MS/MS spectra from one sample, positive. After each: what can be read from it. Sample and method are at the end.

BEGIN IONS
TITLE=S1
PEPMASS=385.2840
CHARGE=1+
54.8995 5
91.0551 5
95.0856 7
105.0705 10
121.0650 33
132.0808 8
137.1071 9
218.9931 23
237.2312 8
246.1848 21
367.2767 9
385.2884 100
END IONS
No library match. No confident formula. Small ions: 132.0808 C9H10N+, 121.0650 C8H9O+, 105.0705 C8H9+, 95.0856 C7H11+. tR 231 s.

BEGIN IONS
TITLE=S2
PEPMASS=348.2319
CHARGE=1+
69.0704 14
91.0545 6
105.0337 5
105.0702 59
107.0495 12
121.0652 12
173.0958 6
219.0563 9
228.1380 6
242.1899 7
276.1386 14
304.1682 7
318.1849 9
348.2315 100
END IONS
Assigned ions: 276.1386 C19H18NO+, 173.0958 C12H13O+, 121.0652 C8H9O+, 107.0495 C7H7O+, 105.0702 C8H9+, 69.0704 C5H9+. Likely formula C24H29NO ([M+H]+, ion C24H30NO+). tR 231 s.

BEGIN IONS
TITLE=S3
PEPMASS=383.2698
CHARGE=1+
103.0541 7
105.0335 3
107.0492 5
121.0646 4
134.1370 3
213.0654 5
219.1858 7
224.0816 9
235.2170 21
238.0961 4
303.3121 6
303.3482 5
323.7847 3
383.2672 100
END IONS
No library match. No confident formula. Small ions: 107.0492 C7H7O+, 105.0335 C7H5O+, 103.0541 C8H7+. Commonly read as 105.0335 (benzoyl), though other structures fit. tR 232 s.

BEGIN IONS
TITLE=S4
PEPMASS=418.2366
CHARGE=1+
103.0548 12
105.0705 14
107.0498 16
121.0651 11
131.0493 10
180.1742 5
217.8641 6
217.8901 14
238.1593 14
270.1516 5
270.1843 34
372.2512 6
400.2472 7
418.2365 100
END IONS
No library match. No confident formula. Small ions: 121.0651 C8H9O+, 107.0498 C7H7O+, 105.0705 C8H9+, 103.0548 C8H7+. tR 233 s.

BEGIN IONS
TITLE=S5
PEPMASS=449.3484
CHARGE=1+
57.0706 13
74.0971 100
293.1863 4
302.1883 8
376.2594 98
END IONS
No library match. Candidate ion formulas, none certain: C25H45N4O3+ 0.73. The first would be C25H44N4O3 as [M+H]+. Under C25H45N4O3+: fragment formulas: 376.2594 C21H34N3O3+, 74.0971 C4H12N+. tR 233 s.

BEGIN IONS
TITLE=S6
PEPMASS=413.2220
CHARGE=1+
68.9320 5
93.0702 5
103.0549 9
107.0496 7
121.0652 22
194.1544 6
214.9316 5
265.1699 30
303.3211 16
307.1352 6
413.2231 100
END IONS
Ion formula probably C27H29N2O2+. A better scan would help confirm this. tR 234 s.
Candidates for C27H28N2O2 [M+H]+, with the chance of each: O=C(O)C(Cc1c[nH]c2ccccc12)NCCCC(c1ccccc1)c1ccccc1 (in silico), p=10%; none of these, p=90%

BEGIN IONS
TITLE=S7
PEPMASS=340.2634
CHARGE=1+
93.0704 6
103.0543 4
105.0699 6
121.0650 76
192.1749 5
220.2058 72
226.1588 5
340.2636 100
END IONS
Main product ions: 220.2058 C15H26N+, 121.0650 C8H9O+. Likely formula C23H33NO ([M+H]+, ion C23H34NO+). tR 234 s.
Candidates for C23H33NO [M+H]+, with the chance of each: Oc1ccc(CCNCCCCCCCCCc2ccccc2)cc1 (in silico), p=11%; CCCCCCCN(CCc1ccccc1)CCc1ccc(O)cc1 (in silico), p=3%; none of these, p=86%

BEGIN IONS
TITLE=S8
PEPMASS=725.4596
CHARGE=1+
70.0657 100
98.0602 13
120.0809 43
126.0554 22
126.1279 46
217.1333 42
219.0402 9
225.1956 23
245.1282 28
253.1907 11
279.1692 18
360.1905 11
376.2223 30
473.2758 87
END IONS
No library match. No confident formula. Small ions: 126.1279 C8H16N+, 126.0554 C6H8NO2+, 120.0809 C8H10N+, 98.0602 C5H8NO+, 70.0657 C4H8N+. Commonly read as 120.0809 (phenylalanine immonium), 70.0657 (proline immonium), though other structures fit. tR 235 s.

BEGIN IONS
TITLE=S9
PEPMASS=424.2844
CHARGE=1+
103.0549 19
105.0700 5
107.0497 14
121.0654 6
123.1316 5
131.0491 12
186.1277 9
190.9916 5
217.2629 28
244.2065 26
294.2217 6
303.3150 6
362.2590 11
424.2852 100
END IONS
Fragment formulas: 244.2065 C17H26N+, 131.0491 C9H7O+, 107.0497 C7H7O+, 103.0549 C8H7+. Ion formula probably C27H38NO3+. tR 235 s.

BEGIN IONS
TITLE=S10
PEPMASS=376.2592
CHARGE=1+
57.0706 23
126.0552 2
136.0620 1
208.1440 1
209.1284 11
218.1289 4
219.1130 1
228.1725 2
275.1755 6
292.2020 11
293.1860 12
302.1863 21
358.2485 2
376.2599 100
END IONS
Fragments: 302.1863 C17H24N3O2+, 293.1860 C16H25N2O3+, 292.2020 C16H26N3O2+, 275.1755 C16H23N2O2+, 209.1284 C11H17N2O2+, 57.0706 C4H9+. [M+H]+ of C21H33N3O3, probably CC(C)(C)C(=O)Nc1cc(NC(=O)C(C)(C)C)cc(NC(=O)C(C)(C)C)c1. Class: Benzene and substituted derivatives. tR 237 s.
Candidates for C21H33N3O3 [M+H]+, with the chance of each: CC(C)(C)C(=O)Nc1cc(NC(=O)C(C)(C)C)cc(NC(=O)C(C)(C)C)c1, p=75%; none of these, p=25%

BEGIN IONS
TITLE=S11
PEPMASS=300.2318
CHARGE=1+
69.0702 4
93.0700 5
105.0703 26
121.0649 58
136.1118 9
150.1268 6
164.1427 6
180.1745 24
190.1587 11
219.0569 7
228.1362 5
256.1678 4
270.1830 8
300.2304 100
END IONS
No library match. No confident formula. Small ions: 121.0649 C8H9O+, 105.0703 C8H9+, 93.0700 C7H9+, 69.0702 C5H9+. tR 238 s.

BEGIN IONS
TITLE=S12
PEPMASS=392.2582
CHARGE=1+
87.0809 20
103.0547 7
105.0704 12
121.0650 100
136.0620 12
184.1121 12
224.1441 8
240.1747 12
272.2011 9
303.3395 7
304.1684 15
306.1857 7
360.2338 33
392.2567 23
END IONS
Assigned ions: 360.2338 C25H30NO+, 240.1747 C17H22N+, 184.1121 C13H14N+, 121.0650 C8H9O+, 105.0704 C8H9+, 87.0809 C5H11O+. Ion formula probably C26H34NO2+. tR 239 s.

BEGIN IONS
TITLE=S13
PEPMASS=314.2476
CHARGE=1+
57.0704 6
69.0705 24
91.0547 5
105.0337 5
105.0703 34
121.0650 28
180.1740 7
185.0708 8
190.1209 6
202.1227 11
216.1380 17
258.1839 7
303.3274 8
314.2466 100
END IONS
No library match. Candidate ion formulas, none certain: C21H32NO+ 0.74. The first would be C21H31NO as [M+H]+. Under C21H32NO+: peaks explained: 121.0650 C8H9O+, 105.0703 C8H9+. tR 240 s.

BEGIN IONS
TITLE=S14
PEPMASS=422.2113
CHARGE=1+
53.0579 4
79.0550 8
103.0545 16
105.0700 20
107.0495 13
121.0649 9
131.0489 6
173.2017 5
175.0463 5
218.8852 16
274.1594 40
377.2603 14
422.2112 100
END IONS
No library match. No confident formula. Small ions: 173.2017 C10H25N2+, 121.0649 C8H9O+, 107.0495 C7H7O+, 105.0700 C8H9+, 103.0545 C8H7+. tR 241 s.

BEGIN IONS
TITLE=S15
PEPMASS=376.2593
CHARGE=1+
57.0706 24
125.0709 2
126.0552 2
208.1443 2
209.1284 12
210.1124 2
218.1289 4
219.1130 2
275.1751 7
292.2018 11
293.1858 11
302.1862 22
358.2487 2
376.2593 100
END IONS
[M+H]+ of C21H33N3O3, probably CC(C)(C)C(=O)Nc1cc(NC(=O)C(C)(C)C)cc(NC(=O)C(C)(C)C)c1. Class: Benzene and substituted derivatives. tR 242 s.
Candidates for C21H33N3O3 [M+H]+, with the chance of each: CC(C)(C)C(=O)Nc1cc(NC(=O)C(C)(C)C)cc(NC(=O)C(C)(C)C)c1, p=75%; none of these, p=25%

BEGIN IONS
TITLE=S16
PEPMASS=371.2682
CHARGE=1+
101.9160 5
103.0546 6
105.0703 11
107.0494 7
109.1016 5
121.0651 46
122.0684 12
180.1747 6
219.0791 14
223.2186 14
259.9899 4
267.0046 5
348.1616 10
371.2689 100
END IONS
Ion formula probably C23H35N2O2+. A better scan would help confirm this. tR 243 s.

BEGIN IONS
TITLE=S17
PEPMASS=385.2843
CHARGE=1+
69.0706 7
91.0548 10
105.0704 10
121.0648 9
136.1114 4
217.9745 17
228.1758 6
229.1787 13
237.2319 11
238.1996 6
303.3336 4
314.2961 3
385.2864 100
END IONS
Ion formula probably C24H37N2O2+. Another ion of the same compound would help confirm this. tR 243 s.

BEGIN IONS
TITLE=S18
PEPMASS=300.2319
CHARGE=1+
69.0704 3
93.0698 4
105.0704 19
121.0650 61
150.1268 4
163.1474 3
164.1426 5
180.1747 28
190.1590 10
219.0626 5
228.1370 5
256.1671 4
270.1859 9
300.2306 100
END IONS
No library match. Candidate ion formulas, none certain: C20H30NO+ 0.85. Small ions: 121.0650 C8H9O+, 105.0704 C8H9+, 93.0698 C7H9+, 69.0704 C5H9+. tR 244 s.

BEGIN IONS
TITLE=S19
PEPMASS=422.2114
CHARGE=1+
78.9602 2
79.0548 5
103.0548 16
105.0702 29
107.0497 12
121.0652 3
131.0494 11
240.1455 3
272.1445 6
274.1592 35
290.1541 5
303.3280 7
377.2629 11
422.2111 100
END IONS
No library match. Candidate ion formulas, none certain: C29H28NO2+ 0.90. Small ions: 121.0652 C8H9O+, 107.0497 C7H7O+, 105.0702 C8H9+, 103.0548 C8H7+, 79.0548 C6H7+. tR 246 s.

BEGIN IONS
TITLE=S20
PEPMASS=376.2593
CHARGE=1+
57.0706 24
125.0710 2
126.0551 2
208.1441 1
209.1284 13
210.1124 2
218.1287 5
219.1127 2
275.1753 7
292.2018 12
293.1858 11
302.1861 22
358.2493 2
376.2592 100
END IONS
Assigned ions: 302.1861 C17H24N3O2+, 57.0706 C4H9+. [M+H]+ of C21H33N3O3, probably CC(C)(C)C(=O)Nc1cc(NC(=O)C(C)(C)C)cc(NC(=O)C(C)(C)C)c1. tR 248 s.
Candidates for C21H33N3O3 [M+H]+, with the chance of each: CC(C)(C)C(=O)Nc1cc(NC(=O)C(C)(C)C)cc(NC(=O)C(C)(C)C)c1, p=75%; none of these, p=25%

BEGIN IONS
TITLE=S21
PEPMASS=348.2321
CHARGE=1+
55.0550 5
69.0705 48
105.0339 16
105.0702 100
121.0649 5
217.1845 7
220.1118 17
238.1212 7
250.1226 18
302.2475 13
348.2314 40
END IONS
Assigned ions: 105.0702 C8H9+, 69.0705 C5H9+. Ion formula probably C24H30NO+. tR 248 s.

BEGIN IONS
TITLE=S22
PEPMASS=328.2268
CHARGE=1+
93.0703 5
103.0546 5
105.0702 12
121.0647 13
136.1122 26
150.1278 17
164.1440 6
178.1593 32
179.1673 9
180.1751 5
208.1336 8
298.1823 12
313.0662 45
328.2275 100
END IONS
Likely formula C21H29NO2 ([M+H]+, ion C21H30NO2+). A better scan would help confirm this. tR 248 s.

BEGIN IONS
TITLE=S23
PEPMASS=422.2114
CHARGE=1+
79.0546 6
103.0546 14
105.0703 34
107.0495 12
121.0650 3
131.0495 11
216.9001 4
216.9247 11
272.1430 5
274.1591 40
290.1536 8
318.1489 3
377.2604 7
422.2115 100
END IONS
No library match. Candidate ion formulas, none certain: C29H28NO2+ 0.80; C21H32N3O4S+ 0.10. Small ions: 121.0650 C8H9O+, 107.0495 C7H7O+, 105.0703 C8H9+, 103.0546 C8H7+, 79.0546 C6H7+. tR 251 s.

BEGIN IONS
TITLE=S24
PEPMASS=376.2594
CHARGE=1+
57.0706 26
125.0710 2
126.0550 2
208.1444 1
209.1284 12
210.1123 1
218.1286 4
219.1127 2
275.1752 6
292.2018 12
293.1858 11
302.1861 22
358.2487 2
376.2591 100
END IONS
[M+H]+ of C21H33N3O3, probably CC(C)(C)C(=O)Nc1cc(NC(=O)C(C)(C)C)cc(NC(=O)C(C)(C)C)c1. Class: Benzene and substituted derivatives. tR 253 s.
Candidates for C21H33N3O3 [M+H]+, with the chance of each: CC(C)(C)C(=O)Nc1cc(NC(=O)C(C)(C)C)cc(NC(=O)C(C)(C)C)c1, p=75%; none of these, p=25%

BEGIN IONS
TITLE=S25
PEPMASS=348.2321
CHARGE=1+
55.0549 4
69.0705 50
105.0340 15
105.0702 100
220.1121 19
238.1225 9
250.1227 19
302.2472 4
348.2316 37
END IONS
Ion formula probably C24H30NO+. tR 253 s.

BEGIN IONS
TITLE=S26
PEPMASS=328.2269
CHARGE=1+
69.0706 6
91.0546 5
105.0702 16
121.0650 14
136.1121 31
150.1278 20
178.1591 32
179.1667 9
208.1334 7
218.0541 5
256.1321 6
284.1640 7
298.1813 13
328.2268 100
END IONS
Fragment formulas: 178.1591 C12H20N+, 150.1278 C10H16N+, 136.1121 C9H14N+. Likely formula C21H29NO2 ([M+H]+, ion C21H30NO2+). tR 253 s.

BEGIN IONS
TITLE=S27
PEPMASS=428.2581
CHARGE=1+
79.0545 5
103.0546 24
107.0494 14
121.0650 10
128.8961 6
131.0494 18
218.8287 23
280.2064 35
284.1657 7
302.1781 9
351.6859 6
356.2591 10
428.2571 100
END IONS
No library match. No confident formula. Small ions: 121.0650 C8H9O+, 107.0494 C7H7O+, 103.0546 C8H7+, 79.0545 C6H7+. tR 256 s.

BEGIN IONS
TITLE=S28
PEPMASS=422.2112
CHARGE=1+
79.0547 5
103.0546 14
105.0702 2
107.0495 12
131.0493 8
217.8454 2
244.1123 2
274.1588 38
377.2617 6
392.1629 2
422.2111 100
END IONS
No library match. Candidate ion formulas, none certain: C21H32N3O4S+ 0.12. Small ions: 107.0495 C7H7O+, 105.0702 C8H9+, 103.0546 C8H7+, 79.0547 C6H7+. tR 256 s.

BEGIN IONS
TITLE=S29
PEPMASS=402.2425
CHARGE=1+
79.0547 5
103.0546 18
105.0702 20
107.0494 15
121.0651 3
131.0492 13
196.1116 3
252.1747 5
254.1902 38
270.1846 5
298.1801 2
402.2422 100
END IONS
Assigned ions: 254.1902 C18H24N+, 107.0494 C7H7O+, 105.0702 C8H9+, 103.0546 C8H7+. Ion formula probably C27H32NO2+. tR 258 s.

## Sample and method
Organism: Staphylococcus
Mass spectrometer: Q Exactive HF
Preparation in this study: Butanol extraction of culture supernatant; LC-MS/MS on Q Exactive HF.
Medium: BHI
Title: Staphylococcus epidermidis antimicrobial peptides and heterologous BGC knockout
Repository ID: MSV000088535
